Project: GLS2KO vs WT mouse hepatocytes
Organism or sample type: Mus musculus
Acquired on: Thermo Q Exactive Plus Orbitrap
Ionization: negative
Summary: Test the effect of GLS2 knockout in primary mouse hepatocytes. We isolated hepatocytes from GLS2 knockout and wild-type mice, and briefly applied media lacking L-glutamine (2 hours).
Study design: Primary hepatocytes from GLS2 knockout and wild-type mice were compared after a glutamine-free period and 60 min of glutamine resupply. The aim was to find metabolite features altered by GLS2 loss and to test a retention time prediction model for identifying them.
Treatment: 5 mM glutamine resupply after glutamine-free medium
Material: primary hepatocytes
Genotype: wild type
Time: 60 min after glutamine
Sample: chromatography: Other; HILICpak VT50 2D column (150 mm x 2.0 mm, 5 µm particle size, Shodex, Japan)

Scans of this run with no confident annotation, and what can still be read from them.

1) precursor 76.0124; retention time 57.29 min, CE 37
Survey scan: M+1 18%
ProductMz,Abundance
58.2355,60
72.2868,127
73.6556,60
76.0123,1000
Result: Best ion formula, uncertain: C2H3O3-. The selected precursor is its M+1 isotope peak.

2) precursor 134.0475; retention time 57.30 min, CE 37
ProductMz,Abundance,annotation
92.0257,77,C4H2N3- (CH2N2 lost)
107.0365,315,C4H3N4- (HCN lost)
109.1060,49,
134.0477,1000,C5H4N5- precursor
Result: [M-H]- of C5H5N5; best candidate, uncertain: Adenine, Nc1nc[nH]c2ncnc1-2. Estimated probability 0.54.
Structure candidates for C5H5N5 [M-H]-, most likely first: Adenine, Nc1nc[nH]c2ncnc1-2 (54%); 1H-Pyrazolo[3,4-d]pyrimidin-4-amine, Nc1ncnc2[nH]ncc12 (14%); none of these (32%)

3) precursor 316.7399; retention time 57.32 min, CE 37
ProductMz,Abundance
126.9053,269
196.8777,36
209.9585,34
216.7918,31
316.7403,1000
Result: Likely inorganic or metal-containing ion. Estimated probability 0.65.

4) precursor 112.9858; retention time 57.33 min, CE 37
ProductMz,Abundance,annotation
65.4351,50,
66.0660,47,
68.9959,1000,CF3- (CO2 lost)
79.8600,53,
84.6813,50,
87.6165,51,
Result: Likely Trifluoroacetic acid, O=C(O)C(F)(F)F (C2HF3O2, [M-H]-). A better scan would help confirm this. Estimated probability 0.74.
Structure candidates for C2HF3O2 [M-H]-, most likely first: Trifluoroacetic acid, O=C(O)C(F)(F)F (74%); none of these (26%)

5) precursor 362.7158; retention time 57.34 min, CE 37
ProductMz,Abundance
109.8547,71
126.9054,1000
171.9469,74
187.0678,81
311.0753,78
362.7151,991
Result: Likely inorganic or metal-containing ion. Estimated probability 0.65.

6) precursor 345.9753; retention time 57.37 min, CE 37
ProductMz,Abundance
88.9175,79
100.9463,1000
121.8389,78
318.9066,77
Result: Likely inorganic or metal-containing ion. Estimated probability 0.65.

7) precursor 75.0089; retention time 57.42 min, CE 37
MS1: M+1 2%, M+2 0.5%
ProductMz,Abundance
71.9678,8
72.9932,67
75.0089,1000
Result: Best ion formula, uncertain: C2H3O3-. Possibly formed in the source.

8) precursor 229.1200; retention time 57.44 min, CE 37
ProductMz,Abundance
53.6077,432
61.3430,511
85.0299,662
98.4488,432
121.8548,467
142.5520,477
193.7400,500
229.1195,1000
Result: Best ion formula, uncertain: C10H17N2O4-. A better scan would help confirm this. Much of the strong signal is not assigned to this ion. The spectrum may be mixed.
